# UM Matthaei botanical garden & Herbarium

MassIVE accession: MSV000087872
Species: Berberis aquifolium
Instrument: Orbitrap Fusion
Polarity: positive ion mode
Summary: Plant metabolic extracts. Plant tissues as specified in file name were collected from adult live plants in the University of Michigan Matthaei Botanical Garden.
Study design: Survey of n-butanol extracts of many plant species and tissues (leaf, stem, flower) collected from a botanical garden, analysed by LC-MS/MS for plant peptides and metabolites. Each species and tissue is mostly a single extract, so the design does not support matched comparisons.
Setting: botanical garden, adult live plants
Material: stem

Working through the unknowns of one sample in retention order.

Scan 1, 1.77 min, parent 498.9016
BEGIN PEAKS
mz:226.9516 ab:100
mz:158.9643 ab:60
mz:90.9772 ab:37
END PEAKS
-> Reads as salt cluster ion (C7H3O10F6Na6+).

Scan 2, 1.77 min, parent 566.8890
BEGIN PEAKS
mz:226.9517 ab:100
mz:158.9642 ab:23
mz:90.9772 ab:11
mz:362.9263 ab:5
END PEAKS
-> Likely inorganic or metal-containing ion.

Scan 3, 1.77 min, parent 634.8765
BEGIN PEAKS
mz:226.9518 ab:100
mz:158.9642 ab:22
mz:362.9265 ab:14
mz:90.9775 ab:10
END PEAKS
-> Likely inorganic or metal-containing ion.

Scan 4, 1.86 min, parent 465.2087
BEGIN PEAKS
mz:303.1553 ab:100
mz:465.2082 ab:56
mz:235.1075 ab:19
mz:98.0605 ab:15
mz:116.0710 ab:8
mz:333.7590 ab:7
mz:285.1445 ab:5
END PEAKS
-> Tentatively COC1=C(NC(CCC(N)=O)COC2OC(CO)C(O)C(O)C2O)CC(O)(CO)CC1=O or a related isomer (C19H32N2O11, [M+H]+).
Possible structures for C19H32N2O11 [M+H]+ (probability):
  COC1=C(NC(CCC(N)=O)COC2OC(CO)C(O)C(O)C2O)CC(O)(CO)CC1=O 0.38
  COC1=C(NC(CCC(N)=O)COC2C(CO)OC(O)C(O)C2O)CC(O)(CO)CC1=O 0.18
  COC1=C(NC(CO)CCC(N)=O)CC(CO)(OC2C(CO)OC(O)C(O)C2O)CC1=O 0.03
  not listed 0.41
Assigned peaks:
  98.0605 C5H8NO+
  116.0710 C5H10NO2+
  235.1075 C12H15N2O3+
  285.1445 C13H21N2O5+ loss of C6H12O6
  303.1553 C13H23N2O6+ loss of C6H10O5
  465.2082 precursor

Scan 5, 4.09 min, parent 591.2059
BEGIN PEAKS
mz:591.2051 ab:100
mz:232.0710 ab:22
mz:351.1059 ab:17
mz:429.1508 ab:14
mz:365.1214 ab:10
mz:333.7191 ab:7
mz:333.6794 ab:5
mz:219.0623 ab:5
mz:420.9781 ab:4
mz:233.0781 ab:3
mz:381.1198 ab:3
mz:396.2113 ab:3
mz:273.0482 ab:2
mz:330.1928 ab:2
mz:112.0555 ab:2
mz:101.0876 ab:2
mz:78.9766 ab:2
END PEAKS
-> Tentatively Citrusin B, COc1cc(C(O)C(CO)Oc2c(OC)cc(C=CCO)cc2OC)ccc1OC1OC(CO)C(O)C(O)C1O or a related isomer (C27H36O13, [M+Na]+).
Possible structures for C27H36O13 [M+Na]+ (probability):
  Citrusin B, COc1cc(C(O)C(CO)Oc2c(OC)cc(C=CCO)cc2OC)ccc1OC1OC(CO)C(O)C(O)C1O 0.57
  not listed 0.43
Assigned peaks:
  219.0623 C10H12NaO4+
  232.0710 C11H13NaO4+•
  233.0781 C11H14NaO4+
  351.1059 C15H20NaO8+
  365.1214 C16H22NaO8+
  381.1198 C18H21O9+
  429.1508 C21H26NaO8+ loss of C6H10O5
  591.2051 precursor

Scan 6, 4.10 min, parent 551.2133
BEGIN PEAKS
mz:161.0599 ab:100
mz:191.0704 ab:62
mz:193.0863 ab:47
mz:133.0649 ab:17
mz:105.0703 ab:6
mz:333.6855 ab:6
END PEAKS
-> C27H35O12+; most likely C27H34O12 as [M+H]+. No structure assigned.
Assigned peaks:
  105.0703 C8H9+
  133.0649 C9H9O+
  161.0599 C10H9O2+
  191.0704 C11H11O3+
  193.0863 C11H13O3+

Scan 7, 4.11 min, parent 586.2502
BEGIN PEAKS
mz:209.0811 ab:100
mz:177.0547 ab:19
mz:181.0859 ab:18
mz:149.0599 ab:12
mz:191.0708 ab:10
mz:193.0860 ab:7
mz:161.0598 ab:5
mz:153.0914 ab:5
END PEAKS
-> Tentatively Citrusin B, COc1cc(C(O)C(CO)Oc2c(OC)cc(C=CCO)cc2OC)ccc1OC1OC(CO)C(O)C(O)C1O or a related isomer (C27H36O13, [M+NH4]+).
Possible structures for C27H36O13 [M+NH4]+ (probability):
  Citrusin B, COc1cc(C(O)C(CO)Oc2c(OC)cc(C=CCO)cc2OC)ccc1OC1OC(CO)C(O)C(O)C1O 0.30
  Guaiacylglycerol beta-sinapyl ether 7-O-glucoside, COc1cc(C(OC2OC(CO)C(O)C(O)C2O)C(CO)Oc2c(OC)cc(C=CCO)cc2OC)ccc1O 0.11
  COc1cc(C(O)C(CO)Oc2c(OC)cc(C=CCOC3OC(CO)C(O)C(O)C3O)cc2OC)ccc1O 0.03
  not listed 0.56
Assigned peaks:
  149.0599 C9H9O2+
  153.0914 C9H13O2+
  161.0598 C10H9O2+
  177.0547 C10H9O3+
  181.0859 C10H13O3+
  191.0708 C11H11O3+
  193.0860 C11H13O3+
  209.0811 C11H13O4+

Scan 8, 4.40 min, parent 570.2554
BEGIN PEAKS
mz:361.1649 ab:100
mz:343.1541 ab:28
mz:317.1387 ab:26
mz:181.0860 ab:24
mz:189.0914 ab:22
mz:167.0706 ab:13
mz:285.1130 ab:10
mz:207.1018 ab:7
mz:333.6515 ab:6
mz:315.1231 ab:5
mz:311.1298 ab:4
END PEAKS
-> Tentatively COc1cc(C2Oc3c(OC)cc(CCCO)cc3C2COC2OC(CO)C(O)C(O)C2O)cc(OC)c1O or a related isomer (C27H36O12, [M+NH4]+).
Assigned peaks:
  167.0706 C9H11O3+
  181.0860 C10H13O3+
  189.0914 C12H13O2+
  207.1018 C12H15O3+
  285.1130 C17H17O4+
  315.1231 C18H19O5+
  317.1387 C18H21O5+
  343.1541 C20H23O5+
  361.1649 C20H25O6+

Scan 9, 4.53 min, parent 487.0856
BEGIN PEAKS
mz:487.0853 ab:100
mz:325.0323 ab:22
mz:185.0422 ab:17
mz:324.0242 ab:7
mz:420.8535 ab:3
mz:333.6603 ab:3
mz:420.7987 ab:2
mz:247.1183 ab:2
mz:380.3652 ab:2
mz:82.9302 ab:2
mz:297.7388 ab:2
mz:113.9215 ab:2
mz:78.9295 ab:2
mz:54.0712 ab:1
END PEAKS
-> Tentatively Hyperoside, O=c1c(OC2OC(CO)C(O)C(O)C2O)c(-c2ccc(O)c(O)c2)oc2cc(O)cc(O)c12 or a related isomer (C21H20O12, [M+Na]+).
Possible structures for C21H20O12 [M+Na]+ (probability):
  Hyperoside, O=c1c(OC2OC(CO)C(O)C(O)C2O)c(-c2ccc(O)c(O)c2)oc2cc(O)cc(O)c12 0.62
  Isoquercitroside, O=c1c(OC2OC(C(O)CO)C(O)C2O)c(-c2ccc(O)c(O)c2)oc2cc(O)cc(O)c12 0.08
  not listed 0.30
Assigned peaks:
  185.0422 C6H10NaO5+
  324.0242 C15H9NaO7+•
  325.0323 C15H10NaO7+ loss of C6H10O5
  487.0853 precursor

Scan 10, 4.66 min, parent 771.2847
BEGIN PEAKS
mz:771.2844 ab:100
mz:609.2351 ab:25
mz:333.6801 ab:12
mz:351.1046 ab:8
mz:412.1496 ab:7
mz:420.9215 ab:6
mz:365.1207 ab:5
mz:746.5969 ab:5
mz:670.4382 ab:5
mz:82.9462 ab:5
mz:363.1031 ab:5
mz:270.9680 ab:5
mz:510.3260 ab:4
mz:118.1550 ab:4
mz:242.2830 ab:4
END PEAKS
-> C37H48NaO16+; most likely C37H48O16 as [M+Na]+. No structure assigned. A better scan would help confirm this.
Possible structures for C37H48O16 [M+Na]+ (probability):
  COc1cc(C(O)C(CO)Oc2c(OC)cc(C3Oc4c(OC)cc(CCCO)cc4C3CO)cc2OC)ccc1OC1OC(CO)C(O)C(O)C1O (in silico) 0.11
  COc1cc(CC2COC(c3cc(OC)c(OC(CO)C(O)c4ccc(OC5OC(CO)C(O)C(O)C5O)c(OC)c4)c(OC)c3)C2CO)ccc1O (in silico) 0.06
  not listed 0.83
Assigned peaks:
  351.1046 C15H20NaO8+
  363.1031 C25H15O3+
  365.1207 C16H22NaO8+
  412.1496 C21H25NaO7+•
  771.2844 precursor

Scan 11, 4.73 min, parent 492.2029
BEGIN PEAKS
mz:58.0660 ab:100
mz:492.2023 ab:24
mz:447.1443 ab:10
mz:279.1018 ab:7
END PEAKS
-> Mass differences fit C2H7N to 447.1443. Fragments with one fitting formula: 58.0660 C3H8N+. Formula candidates: C28H30NO7+ (100% of fragment height).

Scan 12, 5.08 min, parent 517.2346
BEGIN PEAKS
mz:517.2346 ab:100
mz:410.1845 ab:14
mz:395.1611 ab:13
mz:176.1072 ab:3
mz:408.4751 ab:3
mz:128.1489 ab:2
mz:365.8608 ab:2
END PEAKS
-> Tentative composition C30H33N2O6+. A better scan would help confirm this.
Assigned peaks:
  176.1072 C11H14NO+
  395.1611 C22H23N2O5+ loss of C8H10O
  410.1845 C23H26N2O5+•
  517.2346 precursor

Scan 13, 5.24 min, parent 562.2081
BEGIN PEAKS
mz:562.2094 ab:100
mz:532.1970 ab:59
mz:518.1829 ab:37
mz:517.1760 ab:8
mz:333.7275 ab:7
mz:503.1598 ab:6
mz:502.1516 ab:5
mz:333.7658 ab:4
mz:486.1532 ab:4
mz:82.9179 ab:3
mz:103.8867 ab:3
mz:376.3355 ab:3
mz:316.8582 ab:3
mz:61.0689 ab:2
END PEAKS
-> Mass differences fit CH2O to 532.1970. Formula candidates: C31H32NO9+ (64% of fragment height).

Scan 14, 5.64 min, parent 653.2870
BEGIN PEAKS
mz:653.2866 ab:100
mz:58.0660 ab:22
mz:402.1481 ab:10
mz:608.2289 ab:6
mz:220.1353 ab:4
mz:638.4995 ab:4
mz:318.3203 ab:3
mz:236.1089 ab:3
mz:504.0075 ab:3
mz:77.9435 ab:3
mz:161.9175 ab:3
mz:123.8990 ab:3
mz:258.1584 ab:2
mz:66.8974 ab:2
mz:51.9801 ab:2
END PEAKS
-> Mass differences fit C2H7N to 608.2289. Fragments with one fitting formula: 58.0660 C3H8N+.

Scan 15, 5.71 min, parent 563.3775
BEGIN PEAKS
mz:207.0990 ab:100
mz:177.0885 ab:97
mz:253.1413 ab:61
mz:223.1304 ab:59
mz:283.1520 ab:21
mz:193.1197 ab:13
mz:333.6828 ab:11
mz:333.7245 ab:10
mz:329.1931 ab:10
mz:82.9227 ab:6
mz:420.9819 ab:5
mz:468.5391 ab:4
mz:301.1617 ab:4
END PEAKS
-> Formula candidates: C27H56NaO10+ (70% of fragment height).
